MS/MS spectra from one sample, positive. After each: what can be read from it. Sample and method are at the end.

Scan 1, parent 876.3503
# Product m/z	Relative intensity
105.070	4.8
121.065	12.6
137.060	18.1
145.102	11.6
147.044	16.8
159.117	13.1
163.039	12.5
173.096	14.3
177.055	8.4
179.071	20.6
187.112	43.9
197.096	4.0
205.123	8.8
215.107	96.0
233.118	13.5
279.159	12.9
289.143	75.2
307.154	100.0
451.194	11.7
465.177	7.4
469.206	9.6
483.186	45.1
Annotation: Best ion formula, uncertain: C39H58NO21+. Estimated probability 0.59. Retention 4.8 min.
Fragment ions: 105.070 C8H9+ | 121.065 C8H9O+ | 137.060 C8H9O2+ | 145.102 C11H13+ | 147.044 C9H7O2+ | 159.117 C12H15+ | 163.039 C9H7O3+ | 173.096 C12H13O+ | 177.055 C10H9O3+ | 179.071 C10H11O3+ | 187.112 C13H15O+ | 197.096 C14H13O+ | 205.123 C13H17O2+ | 215.107 C14H15O2+ | 233.118 C14H17O3+ | 279.159 C16H23O4+ | 289.143 C17H21O4+ | 307.154 C17H23O5+ | 451.194 C33H25NO+• | 465.177 C23H29O10+ | 469.206 C23H33O10+ | 483.186 C23H31O11+

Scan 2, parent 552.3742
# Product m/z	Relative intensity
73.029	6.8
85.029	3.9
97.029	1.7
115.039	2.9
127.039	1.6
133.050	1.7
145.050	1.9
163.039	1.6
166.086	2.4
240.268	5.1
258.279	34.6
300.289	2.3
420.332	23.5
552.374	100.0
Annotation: Losses from the precursor: C5H8O4 to 420.332. Formula candidates: C27H54NO10+, score 0.73. Assuming C27H54NO10+: fragments: 420.332 C22H46NO6+, 300.289 C18H38NO2+, 258.279 C16H36NO+, 240.268 C16H34N+, 166.086 C9H12NO2+, 163.039 C9H7O3+, 145.050 C6H9O4+, 133.050 C5H9O4+, 127.039 C6H7O3+, 115.039 C5H7O3+, 97.029 C5H5O2+, 85.029 C4H5O2+, 73.029 C3H5O2+. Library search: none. Retention 4.8 min.

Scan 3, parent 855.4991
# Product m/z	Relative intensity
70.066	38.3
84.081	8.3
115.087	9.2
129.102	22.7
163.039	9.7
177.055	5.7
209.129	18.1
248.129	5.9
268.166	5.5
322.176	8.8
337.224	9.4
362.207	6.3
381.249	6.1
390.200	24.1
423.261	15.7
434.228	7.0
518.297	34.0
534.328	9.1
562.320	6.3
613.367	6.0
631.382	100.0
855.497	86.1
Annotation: Fragments with one fitting formula: 129.102 C6H13N2O+, 115.087 C5H11N2O+. Formula: undetermined. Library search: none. Retention 4.9 min.

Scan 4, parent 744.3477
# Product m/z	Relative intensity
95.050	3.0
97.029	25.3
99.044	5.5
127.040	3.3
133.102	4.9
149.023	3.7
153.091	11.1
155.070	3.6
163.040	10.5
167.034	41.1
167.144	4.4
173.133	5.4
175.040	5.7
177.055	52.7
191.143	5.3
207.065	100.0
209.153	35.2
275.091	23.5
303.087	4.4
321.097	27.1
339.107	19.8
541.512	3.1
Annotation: Fragments with one fitting formula: 173.133 C13H17+, 153.091 C9H13O2+, 99.044 C5H7O2+, 97.029 C5H5O2+. Formula: undetermined. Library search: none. Retention 4.9 min.

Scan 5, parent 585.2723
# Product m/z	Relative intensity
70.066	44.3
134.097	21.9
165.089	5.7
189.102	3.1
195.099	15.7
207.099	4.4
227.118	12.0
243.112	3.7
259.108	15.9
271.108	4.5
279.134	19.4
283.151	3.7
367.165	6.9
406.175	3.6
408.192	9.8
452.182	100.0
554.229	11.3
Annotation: Best ion formula, uncertain: C28H42NO12+. What was isolated is the M+1 isotope of that ion. Estimated probability 0.73. Retention 5.0 min.

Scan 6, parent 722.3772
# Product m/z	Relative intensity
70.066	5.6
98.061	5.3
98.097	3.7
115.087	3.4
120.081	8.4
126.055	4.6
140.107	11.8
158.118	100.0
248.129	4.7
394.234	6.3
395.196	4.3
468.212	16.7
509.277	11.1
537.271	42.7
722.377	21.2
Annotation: Best ion formula, uncertain: C38H52N5O9+. Estimated probability 0.59. Retention 5.1 min.
Fragment ions: 70.066 C4H8N+ | 98.061 C5H8NO+ | 120.081 C8H10N+ | 126.055 C6H8NO2+ | 140.107 C8H14NO+ | 158.118 C8H16NO2+ | 248.129 C14H18NO3+ | 394.234 C20H32N3O5+ | 395.196 C23H27N2O4+ | 468.212 C25H30N3O6+ | 537.271 C29H37N4O6+ | 722.377 C38H52N5O9+ precursor

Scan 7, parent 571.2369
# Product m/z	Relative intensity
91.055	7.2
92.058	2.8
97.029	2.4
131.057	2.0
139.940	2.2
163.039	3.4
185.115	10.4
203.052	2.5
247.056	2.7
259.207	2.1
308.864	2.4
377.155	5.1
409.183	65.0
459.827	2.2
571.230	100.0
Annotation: Losses from the precursor: C6H10O5 to 409.183. Fragments with one fitting formula: 91.055 C7H7+. Formula: undetermined. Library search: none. Retention 5.3 min.

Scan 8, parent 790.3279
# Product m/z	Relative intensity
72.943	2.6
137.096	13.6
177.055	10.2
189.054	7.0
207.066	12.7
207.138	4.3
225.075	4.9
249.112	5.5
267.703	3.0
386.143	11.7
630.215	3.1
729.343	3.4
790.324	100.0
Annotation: Best ion formula, uncertain: C39H52NO16+. A better scan would help confirm this. Estimated probability 0.76. Retention 5.3 min.
Fragment ions: 137.096 C9H13O+ | 177.055 C10H9O3+ | 189.054 C11H9O3+ | 207.066 C11H11O4+ | 207.138 C13H19O2+ | 225.075 C11H13O5+ | 249.112 C14H17O4+ | 630.215 C28H38O16+• | 790.324 C39H52NO16+ precursor

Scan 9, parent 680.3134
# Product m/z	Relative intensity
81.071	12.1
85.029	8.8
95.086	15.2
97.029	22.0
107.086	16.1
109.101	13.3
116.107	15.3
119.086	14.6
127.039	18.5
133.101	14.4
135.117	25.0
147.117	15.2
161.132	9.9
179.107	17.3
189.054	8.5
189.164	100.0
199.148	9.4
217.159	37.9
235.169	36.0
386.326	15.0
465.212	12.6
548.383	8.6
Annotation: Best ion formula, uncertain: C30H50NO16+. Estimated probability 0.60. Retention 5.4 min.
Fragment ions: 81.071 C6H9+ | 85.029 C4H5O2+ | 95.086 C7H11+ | 97.029 C5H5O2+ | 107.086 C8H11+ | 109.101 C8H13+ | 116.107 C6H14NO+ | 119.086 C9H11+ | 127.039 C6H7O3+ | 133.101 C10H13+ | 135.117 C10H15+ | 147.117 C11H15+ | 161.132 C12H17+ | 179.107 C11H15O2+ | 189.054 C11H9O3+ | 189.164 C14H21+ | 199.148 C15H19+ | 217.159 C15H21O+ | 235.169 C15H23O2+ | 386.326 C22H44NO4+

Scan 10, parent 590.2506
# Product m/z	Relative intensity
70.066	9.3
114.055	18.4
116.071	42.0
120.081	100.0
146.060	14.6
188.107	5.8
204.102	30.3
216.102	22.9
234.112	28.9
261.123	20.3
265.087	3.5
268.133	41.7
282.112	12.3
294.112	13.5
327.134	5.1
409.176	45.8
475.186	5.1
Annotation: Best ion formula, uncertain: C32H36N3O8+. Another ion of the same compound would help confirm this. Estimated probability 0.67. Retention 5.4 min.
Fragment ions: 70.066 C4H8N+ | 114.055 C5H8NO2+ | 116.071 C5H10NO2+ | 120.081 C8H10N+ | 146.060 C9H8NO+ | 188.107 C12H14NO+ | 204.102 C12H14NO2+ | 216.102 C13H14NO2+ | 234.112 C13H16NO3+ | 261.123 C14H17N2O3+ | 268.133 C17H18NO2+ | 282.112 C17H16NO3+ | 294.112 C18H16NO3+ | 327.134 C18H19N2O4+ | 409.176 C23H25N2O5+ | 475.186 C27H27N2O6+

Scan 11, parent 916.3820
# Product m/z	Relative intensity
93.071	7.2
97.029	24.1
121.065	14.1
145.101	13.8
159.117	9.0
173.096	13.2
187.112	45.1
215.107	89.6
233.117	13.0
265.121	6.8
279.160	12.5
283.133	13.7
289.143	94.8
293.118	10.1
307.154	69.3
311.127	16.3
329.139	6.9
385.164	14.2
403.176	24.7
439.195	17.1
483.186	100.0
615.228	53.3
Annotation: Fragments with one fitting formula: 159.117 C12H15+, 145.101 C11H13+, 121.065 C8H9O+, 97.029 C5H5O2+. Formula: undetermined. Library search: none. Retention 5.7 min.

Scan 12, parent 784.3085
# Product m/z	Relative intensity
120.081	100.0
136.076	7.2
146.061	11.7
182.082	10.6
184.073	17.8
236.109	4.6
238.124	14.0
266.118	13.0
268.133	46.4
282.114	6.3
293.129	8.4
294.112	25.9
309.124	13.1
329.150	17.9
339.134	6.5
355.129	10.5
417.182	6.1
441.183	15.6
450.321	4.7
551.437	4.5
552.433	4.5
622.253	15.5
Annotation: Losses from the precursor: C6H10O5 to 622.253. Fragments with one fitting formula: 120.081 C8H10N+. Commonly read as 120.081 (phenylalanine immonium), though other structures fit. Formula: undetermined. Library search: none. Retention 5.8 min.

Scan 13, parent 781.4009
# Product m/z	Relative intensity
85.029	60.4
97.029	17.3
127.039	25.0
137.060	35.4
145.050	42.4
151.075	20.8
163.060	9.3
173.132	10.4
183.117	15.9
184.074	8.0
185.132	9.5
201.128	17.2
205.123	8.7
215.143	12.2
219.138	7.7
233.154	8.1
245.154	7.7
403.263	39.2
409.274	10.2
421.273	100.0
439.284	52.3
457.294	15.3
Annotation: C40H61O15+; most likely C40H60O15 as [M+H]+. No structure assigned. Estimated probability 0.82. Retention 6.0 min.
Fragment ions: 85.029 C4H5O2+ | 97.029 C5H5O2+ | 127.039 C6H7O3+ | 137.060 C8H9O2+ | 145.050 C6H9O4+ | 151.075 C9H11O2+ | 163.060 C6H11O5+ | 173.132 C13H17+ | 183.117 C14H15+ | 185.132 C14H17+ | 201.128 C14H17O+ | 205.123 C13H17O2+ | 215.143 C15H19O+ | 219.138 C14H19O2+ | 233.154 C15H21O2+ | 245.154 C16H21O2+ | 403.263 C28H35O2+ | 409.274 C27H37O3+ | 421.273 C28H37O3+ | 439.284 C28H39O4+ | 457.294 C28H41O5+

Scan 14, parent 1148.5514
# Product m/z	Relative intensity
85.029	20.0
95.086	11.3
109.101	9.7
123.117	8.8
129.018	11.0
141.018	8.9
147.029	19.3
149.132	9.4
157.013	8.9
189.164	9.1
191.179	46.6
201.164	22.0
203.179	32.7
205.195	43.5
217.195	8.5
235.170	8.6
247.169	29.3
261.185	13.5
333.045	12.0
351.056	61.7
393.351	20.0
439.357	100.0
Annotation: Best ion formula, uncertain: C54H86NO25+. Another ion of the same compound would help confirm this. Estimated probability 0.87. Retention 6.0 min.
Fragment ions: 85.029 C4H5O2+ | 95.086 C7H11+ | 109.101 C8H13+ | 123.117 C9H15+ | 129.018 C5H5O4+ | 141.018 C6H5O4+ | 147.029 C5H7O5+ | 149.132 C11H17+ | 157.013 C6H5O5+ | 189.164 C14H21+ | 191.179 C14H23+ | 201.164 C15H21+ | 203.179 C15H23+ | 205.195 C15H25+ | 217.195 C16H25+ | 235.170 C15H23O2+ | 247.169 C16H23O2+ | 261.185 C17H25O2+ | 333.045 C12H13O11+ | 351.056 C12H15O12+ | 393.351 C29H45+ | 439.357 C30H47O2+

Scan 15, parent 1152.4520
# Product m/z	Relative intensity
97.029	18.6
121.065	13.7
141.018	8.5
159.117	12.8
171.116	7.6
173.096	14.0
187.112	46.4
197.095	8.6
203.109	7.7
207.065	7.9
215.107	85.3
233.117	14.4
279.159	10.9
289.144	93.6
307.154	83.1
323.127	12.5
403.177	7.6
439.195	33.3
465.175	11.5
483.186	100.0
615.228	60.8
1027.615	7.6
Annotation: Fragments with one fitting formula: 159.117 C12H15+, 141.018 C6H5O4+, 97.029 C5H5O2+. Formula: undetermined. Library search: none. Retention 6.2 min.

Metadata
Sample origin: Gardenia jasminoides
Acquired on: Orbitrap Fusion
Setting: botanical garden, adult live plants
Material: leaf
Data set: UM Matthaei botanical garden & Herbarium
Tags: Plant peptides
